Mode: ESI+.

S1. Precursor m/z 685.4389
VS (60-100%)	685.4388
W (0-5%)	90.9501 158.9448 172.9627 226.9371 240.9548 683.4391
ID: Best ion formula, uncertain: C42H63NaO4P+. Another ion of the same compound would help confirm this. Retention time: 9.0 min.

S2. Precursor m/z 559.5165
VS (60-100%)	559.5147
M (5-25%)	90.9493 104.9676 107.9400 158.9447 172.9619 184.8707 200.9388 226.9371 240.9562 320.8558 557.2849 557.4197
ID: Reads as inorganic or metal-containing ion. Retention time: 9.2 min.

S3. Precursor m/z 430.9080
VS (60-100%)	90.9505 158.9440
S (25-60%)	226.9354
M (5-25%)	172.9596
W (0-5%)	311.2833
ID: Reads as inorganic or metal-containing ion. Retention time: 9.3 min.

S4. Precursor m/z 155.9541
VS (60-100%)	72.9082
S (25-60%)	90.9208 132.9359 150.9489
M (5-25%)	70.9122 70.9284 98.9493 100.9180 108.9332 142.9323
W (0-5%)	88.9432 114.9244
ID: Reads as inorganic or metal-containing ion. Retention time: 9.5 min.

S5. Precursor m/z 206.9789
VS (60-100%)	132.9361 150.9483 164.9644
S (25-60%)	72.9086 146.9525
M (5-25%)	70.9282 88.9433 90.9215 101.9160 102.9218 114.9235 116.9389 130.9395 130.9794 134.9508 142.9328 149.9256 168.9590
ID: Reads as inorganic or metal-containing ion. Retention time: 9.5 min.

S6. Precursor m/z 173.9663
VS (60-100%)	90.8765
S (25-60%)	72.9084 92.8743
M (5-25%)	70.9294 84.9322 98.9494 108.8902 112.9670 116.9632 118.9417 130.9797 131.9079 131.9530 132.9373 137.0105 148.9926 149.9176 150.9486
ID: Reads as inorganic or metal-containing ion. Retention time: 9.5 min.

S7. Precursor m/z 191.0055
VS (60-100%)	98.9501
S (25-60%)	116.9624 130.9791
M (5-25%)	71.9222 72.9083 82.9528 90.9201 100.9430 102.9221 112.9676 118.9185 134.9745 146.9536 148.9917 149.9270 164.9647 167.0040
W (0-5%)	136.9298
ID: Reads as inorganic or metal-containing ion. Retention time: 9.5 min.

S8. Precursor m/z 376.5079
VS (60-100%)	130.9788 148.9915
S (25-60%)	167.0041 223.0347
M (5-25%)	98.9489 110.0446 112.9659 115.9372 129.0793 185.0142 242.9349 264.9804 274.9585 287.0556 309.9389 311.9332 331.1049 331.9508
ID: Reads as inorganic or metal-containing ion. This scan alone may not settle the call. Retention time: 9.6 min.

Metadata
Source given for the study: Skin microbe isolates
Instrument: impact HD
Setting: human skin isolate
Medium: TSB
Extract: SPE HLB, 100% MeOH elution
Material: culture extract of skin isolate
Title: Human Skin Microbiome Isolates
Accession: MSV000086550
